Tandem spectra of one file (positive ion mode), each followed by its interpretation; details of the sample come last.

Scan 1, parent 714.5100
227.128; 999 "C12H19O4+" / 125.096; 496 / 97.101; 393 "C7H13+" / 189.112; 375 "C9H17O4+" / 509.384; 292 "C30H53O6+" / 397.222; 259 "C21H33O7+" / 95.086; 229 "C7H11+" / 415.232; 216 "C21H35O8+" / 83.086; 211 "C6H11+" / 59.050; 182 "C3H7O+"
Best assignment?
Ion formula probably C39H72NO10+. Eluted at 355 s.

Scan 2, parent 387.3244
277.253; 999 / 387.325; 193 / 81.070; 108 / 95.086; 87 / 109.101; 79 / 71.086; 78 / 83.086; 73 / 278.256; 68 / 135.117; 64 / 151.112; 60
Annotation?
Ranked ion formulas (unconfirmed): C26H43O2+ (95% of fragment height). If C26H43O2+: fragment formulas: 277.253 C19H33O+, 151.112 C10H15O+, 135.117 C10H15+, 109.101 C8H13+, 95.086 C7H11+, 83.086 C6H11+, 81.070 C6H9+, 71.086 C5H11+. Eluted at 352 s.

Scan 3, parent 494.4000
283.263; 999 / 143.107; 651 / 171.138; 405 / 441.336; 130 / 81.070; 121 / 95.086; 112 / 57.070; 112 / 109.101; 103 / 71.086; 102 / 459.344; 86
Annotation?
Ranked ion formulas (unconfirmed): C33H52NO2+ (84% of fragment height). If C33H52NO2+: peaks explained: 283.263 C18H35O2+, 171.138 C10H19O2+, 143.107 C8H15O2+, 109.101 C8H13+, 95.086 C7H11+, 81.070 C6H9+, 71.086 C5H11+, 57.070 C4H9+. Eluted at 347 s.

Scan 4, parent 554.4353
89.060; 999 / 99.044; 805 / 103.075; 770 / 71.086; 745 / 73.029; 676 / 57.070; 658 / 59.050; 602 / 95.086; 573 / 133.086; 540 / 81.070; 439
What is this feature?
Fragments with one fitting formula: 103.075 C5H11O2+, 99.044 C5H7O2+, 95.086 C7H11+, 89.060 C4H9O2+, 81.070 C6H9+, 73.029 C3H5O2+, 71.086 C5H11+, 59.050 C3H7O+, 57.070 C4H9+. Often a marker: 89.060 (polyethylene glycol unit); isomers are possible. Eluted at 351 s.

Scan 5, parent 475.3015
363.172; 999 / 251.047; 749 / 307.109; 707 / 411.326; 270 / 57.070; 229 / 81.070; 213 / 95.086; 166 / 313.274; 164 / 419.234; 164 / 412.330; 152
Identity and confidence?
Fragments with one fitting formula: 95.086 C7H11+, 81.070 C6H9+, 57.070 C4H9+. Eluted at 348 s.

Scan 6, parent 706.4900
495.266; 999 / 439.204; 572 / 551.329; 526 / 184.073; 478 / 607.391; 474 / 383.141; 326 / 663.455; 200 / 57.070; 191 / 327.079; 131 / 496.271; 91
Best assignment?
Fragments with one fitting formula: 57.070 C4H9+. Ranked ion formulas (unconfirmed): C37H74NO7P2+ (91% of fragment height). Eluted at 357 s.

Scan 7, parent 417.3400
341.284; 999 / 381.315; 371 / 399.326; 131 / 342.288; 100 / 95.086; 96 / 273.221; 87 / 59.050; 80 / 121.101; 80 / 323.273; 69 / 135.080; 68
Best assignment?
Ion formula probably C23H46NO5+. The selected precursor is its M+1 isotope peak. Eluted at 349 s.

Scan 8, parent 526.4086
209.117; 999 "C12H17O3+" / 81.070; 730 "C6H9+" / 57.034; 596 "C3H5O+" / 59.050; 594 "C3H7O+" / 167.107; 550 "C10H15O2+" / 191.107; 316 "C12H15O2+" / 95.086; 275 "C7H11+" / 149.096; 250 "C10H13O+" / 101.060; 246 "C5H9O2+" / 71.086; 235 "C5H11+"
Best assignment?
Likely formula C30H52O6 ([M+NH4]+, ion C30H56NO6+). Eluted at 352 s.

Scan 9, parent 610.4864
199.169; 999 "C12H23O2+" / 171.138; 864 "C10H19O2+" / 89.060; 121 / 71.086; 113 "C5H11+" / 57.070; 97 "C4H9+" / 85.101; 49 "C6H13+" / 95.086; 47 "C7H11+" / 81.070; 44 "C6H9+" / 172.141; 39 / 200.173; 39
Which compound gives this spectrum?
Ion formula probably C32H68NO9+. Eluted at 354 s.
Chance of each structure for C32H64O9 [M+NH4]+: CCCCCCCCCC(=O)OCCOCCOCCOCCOCCOCCOCCOCCCCCCCC: 29%; CCCCCCCCCCOCCOCCOCCOCCOCCOCCOCCOC(=O)CCCCCCC: 18%; something else: 53%

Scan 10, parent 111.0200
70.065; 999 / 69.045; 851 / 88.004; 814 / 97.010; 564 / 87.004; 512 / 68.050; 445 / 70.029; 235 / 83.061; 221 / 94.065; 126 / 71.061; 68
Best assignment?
Not annotated. Eluted at 356 s.

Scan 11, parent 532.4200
497.384; 999 "C29H53O6+ loss of H2O + NH3" / 227.128; 976 "C12H19O4+" / 327.289; 817 "C20H39O3+" / 245.138; 659 "C12H21O5+" / 125.096; 639 / 241.143; 623 "C13H21O4+" / 189.112; 570 "C9H17O4+" / 97.101; 522 "C7H13+" / 313.273; 441 "C19H37O3+" / 57.070; 439 "C4H9+"
Annotation?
Ion formula probably C29H58NO7+. Eluted at 351 s.

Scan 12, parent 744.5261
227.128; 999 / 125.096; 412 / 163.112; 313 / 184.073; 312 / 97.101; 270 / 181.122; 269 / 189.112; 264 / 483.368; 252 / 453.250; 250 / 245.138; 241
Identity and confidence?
Ranked ion formulas (unconfirmed): C40H74NO11+ (95% of fragment height). If C40H74NO11+: fragment formulas: 483.368 C28H51O6+, 245.138 C12H21O5+, 227.128 C12H19O4+, 189.112 C9H17O4+, 181.122 C11H17O2+, 163.112 C11H15O+, 97.101 C7H13+. Eluted at 352 s.

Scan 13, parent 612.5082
89.060; 999 / 133.086; 557 / 71.086; 273 "C5H11+" / 57.070; 256 "C4H9+" / 85.101; 199 "C6H13+" / 87.044; 175 "C4H7O2+" / 177.112; 131 / 97.101; 95 "C7H13+" / 73.065; 88 "C4H9O+" / 83.086; 85 "C6H11+"
What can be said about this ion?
Likely formula C32H66O9 ([M+NH4]+, ion C32H70NO9+). Eluted at 356 s.
Chance of each structure for C32H66O9 [M+NH4]+: CCCCCCCCCCCCCCCCOCCOCCOCCOCCOCCOCCOCCOCCO: 47%; something else: 53%

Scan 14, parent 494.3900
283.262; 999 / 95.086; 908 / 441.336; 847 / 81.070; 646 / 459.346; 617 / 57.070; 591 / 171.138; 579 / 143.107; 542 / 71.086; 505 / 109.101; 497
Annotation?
Fragments with one fitting formula: 143.107 C8H15O2+, 109.101 C8H13+, 95.086 C7H11+, 81.070 C6H9+, 71.086 C5H11+, 57.070 C4H9+. Eluted at 349 s.

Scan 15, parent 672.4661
213.112; 999 "C11H17O4+" / 87.044; 899 "C4H7O2+" / 123.081; 800 / 399.202; 797 "C20H31O8+" / 227.128; 493 "C12H19O4+" / 95.086; 465 "C7H11+" / 83.086; 397 "C6H11+" / 81.070; 395 "C6H9+" / 481.352; 319 "C28H49O6+" / 175.097; 305 "C8H15O4+"
Which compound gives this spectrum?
Ion formula probably C36H66NO10+. Eluted at 350 s.

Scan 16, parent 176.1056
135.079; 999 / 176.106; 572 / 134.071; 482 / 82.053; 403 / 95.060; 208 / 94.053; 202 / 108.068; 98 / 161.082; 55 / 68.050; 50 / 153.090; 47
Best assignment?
Fragments with one fitting formula: 134.071 C7H8N3+. Eluted at 357 s.

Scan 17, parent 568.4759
89.060; 999 / 284.294; 596 "C18H38NO+" / 550.557; 571 / 133.086; 484 / 85.076; 397 / 71.086; 367 "C5H11+" / 57.070; 315 "C4H9+" / 87.044; 290 "C4H7O2+" / 81.070; 264 "C6H9+" / 95.086; 256 "C7H11+"
What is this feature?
Ion formula probably C30H66NO8+. A better scan would help confirm this. Eluted at 357 s.

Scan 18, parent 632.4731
313.273; 999 "C19H37O3+" / 83.086; 919 "C6H11+" / 125.096; 784 / 143.070; 759 "C7H11O3+" / 69.070; 682 "C5H9+" / 95.086; 679 "C7H11+" / 81.070; 644 "C6H9+" / 341.196; 625 "C18H29O6+" / 97.101; 601 "C7H13+" / 245.138; 521 "C12H21O5+"
What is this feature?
Ion formula probably C34H66NO9+. Eluted at 352 s.

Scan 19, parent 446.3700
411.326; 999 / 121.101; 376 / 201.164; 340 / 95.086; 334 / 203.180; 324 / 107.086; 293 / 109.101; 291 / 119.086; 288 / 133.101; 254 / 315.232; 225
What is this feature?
Fragments with one fitting formula: 119.086 C9H11+, 109.101 C8H13+, 107.086 C8H11+, 95.086 C7H11+. Eluted at 347 s.

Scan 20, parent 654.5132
171.138; 999 "C10H19O2+" / 199.169; 801 "C12H23O2+" / 125.096; 502 / 95.086; 338 "C7H11+" / 81.070; 332 "C6H9+" / 189.112; 324 "C9H17O4+" / 97.101; 317 "C7H13+" / 57.070; 278 "C4H9+" / 71.086; 260 "C5H11+" / 107.086; 235 "C8H11+"
Which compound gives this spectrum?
Ion formula probably C34H72NO10+. A better scan would help confirm this. Eluted at 354 s.
Chance of each structure for C34H68O10 [M+NH4]+: CCCCCCCCCCCCCCCCCC(=O)OCCOCCOCCOCCOCCOCCOCCOCCO: 26%; something else: 74%

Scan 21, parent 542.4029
313.273; 999 "C19H37O3+" / 213.112; 986 "C11H17O4+" / 507.367; 812 "C30H51O6+ loss of H2O + NH3" / 149.096; 724 "C10H13O+" / 95.086; 643 "C7H11+" / 81.070; 592 "C6H9+" / 121.101; 493 / 99.044; 401 "C5H7O2+" / 269.138; 382 "C14H21O5+" / 95.049; 378 "C6H7O+"
Best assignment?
Ion formula probably C30H56NO7+. Eluted at 350 s.

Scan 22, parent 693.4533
693.455; 999 "precursor" / 87.044; 566 "C4H7O2+" / 211.094; 412 "C9H16NaO4+" / 59.050; 342 "C3H7O+" / 125.096; 265 / 505.351; 250 / 227.128; 217 "C12H19O4+" / 97.101; 177 "C7H13+" / 437.214; 166 "C21H34NaO8+" / 95.086; 149 "C7H11+"
What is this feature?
Ion formula probably C37H66NaO10+. Eluted at 354 s.

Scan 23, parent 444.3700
95.049; 999 "C6H7O+" / 153.091; 545 "C9H13O2+" / 111.081; 501 "C7H11O+" / 135.080; 120 "C9H11O+" / 95.086; 117 "C7H11+" / 113.060; 109 "C6H9O2+" / 81.070; 76 "C6H9+" / 93.070; 72 "C7H9+" / 109.101; 72 "C8H13+" / 107.086; 63 "C8H11+"
Which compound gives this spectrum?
Ion formula probably C25H50NO5+. Eluted at 351 s.

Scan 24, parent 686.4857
227.128; 999 "C12H19O4+" / 123.080; 985 / 413.217; 512 "C21H33O8+" / 95.086; 466 "C7H11+" / 81.070; 400 "C6H9+" / 125.096; 384 / 189.112; 335 "C9H17O4+" / 481.352; 335 "C28H49O6+" / 141.091; 290 "C8H13O2+" / 97.101; 276 "C7H13+"
What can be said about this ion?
Ion formula probably C37H68NO10+. Eluted at 351 s.

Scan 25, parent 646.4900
83.086; 999 "C6H11+" / 125.096; 737 / 313.273; 618 "C19H37O3+" / 227.128; 603 "C12H19O4+" / 189.112; 591 "C9H17O4+" / 97.101; 586 "C7H13+" / 355.212; 585 "C19H31O6+" / 175.097; 562 "C8H15O4+" / 373.223; 495 "C19H33O7+" / 111.080; 464 "C7H11O+"
What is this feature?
Ion formula probably C35H68NO9+. Eluted at 353 s.

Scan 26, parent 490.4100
455.373; 999 "C27H51O5+ loss of H2O + NH3" / 313.273; 838 "C19H37O3+" / 217.144; 580 "C11H21O4+" / 97.101; 515 "C7H13+" / 95.086; 505 "C7H11+" / 57.070; 397 "C4H9+" / 125.096; 390 / 81.070; 343 "C6H9+" / 71.086; 330 "C5H11+" / 83.086; 315 "C6H11+"
Which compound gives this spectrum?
Ion formula probably C27H56NO6+. Eluted at 350 s.

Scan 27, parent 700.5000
89.060; 999 / 133.086; 510 / 71.086; 374 "C5H11+" / 87.044; 370 "C4H7O2+" / 57.070; 325 "C4H9+" / 95.086; 306 "C7H11+" / 227.128; 276 "C12H19O4+" / 85.101; 253 "C6H13+" / 59.050; 248 "C3H7O+" / 97.101; 224 "C7H13+"
Best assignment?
Ion formula probably C38H70NO10+. Eluted at 354 s.

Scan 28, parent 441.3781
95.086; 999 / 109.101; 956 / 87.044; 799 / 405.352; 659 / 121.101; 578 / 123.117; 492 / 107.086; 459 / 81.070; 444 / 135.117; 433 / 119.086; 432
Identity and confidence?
Fragments with one fitting formula: 135.117 C10H15+, 123.117 C9H15+, 119.086 C9H11+, 109.101 C8H13+, 107.086 C8H11+, 95.086 C7H11+, 87.044 C4H7O2+, 81.070 C6H9+. Eluted at 353 s.

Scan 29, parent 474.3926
313.273; 999 "C19H37O3+" / 363.173; 751 / 81.070; 708 "C6H9+" / 95.086; 683 "C7H11+" / 57.070; 665 "C4H9+" / 97.101; 644 "C7H13+" / 411.326; 567 "C28H43O2+ loss of C2H9NO" / 71.086; 524 "C5H11+" / 125.096; 500 / 307.109; 491
Annotation?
Likely formula C30H48O3 ([M+NH4]+, ion C30H52NO3+). Eluted at 349 s.
Chance of each structure for C30H48O3 [M+NH4]+: Ursolic acid, CC1CCC2(C(=O)O)CCC3(C)C(=CCC4C5(C)CCC(O)C(C)(C)C5CCC43C)C2C1C: 6%; Oleanolic acid, CC1(C)CCC2(C(=O)O)CCC3(C)C(=CCC4C5(C)CCC(O)C(C)(C)C5CCC43C)C2C1: 4%; Maprounic acid, CC1(C)CCC2(C(=O)O)CC=C3C(C)(CCC4C3(C)CCC3C(C)(C)C(O)CCC43C)C2C1: 3%; Katonic acid, CC1(C(=O)O)CCC2(C)CCC3(C)C(=CCC4C5(C)CCC(O)C(C)(C)C5CCC43C)C2C1: 3%; Bryonolic acid, CC1(C(=O)O)CCC2(C)CCC3(C)C4=C(CCC3(C)C2C1)C1(C)CCC(O)C(C)(C)C1CC4: 3%; something else: 81%

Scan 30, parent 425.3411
425.342; 999 "precursor" / 383.331; 431 "C27H43O+ loss of C2H2O" / 95.086; 108 "C7H11+" / 81.070; 84 "C6H9+" / 339.269; 84 "C24H35O+ loss of C5H10O" / 109.101; 80 "C8H13+" / 121.101; 74 / 123.117; 65 "C9H15+" / 135.117; 58 "C10H15+" / 340.276; 55 "C24H36O+•"
Identity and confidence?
Composition C29H45O2+; not identified further. Likely class: Steroids and steroid derivatives. A better scan would help confirm this. Eluted at 352 s.

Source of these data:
Source: Homo sapiens
Instrument: Q Exactive
Method: C18 positive ESI, Q Exactive
Clinical group: healthy
Extract: ethanol-water (9:1)
Material: anal region
Data set: Amerindians UrbanizationGradient
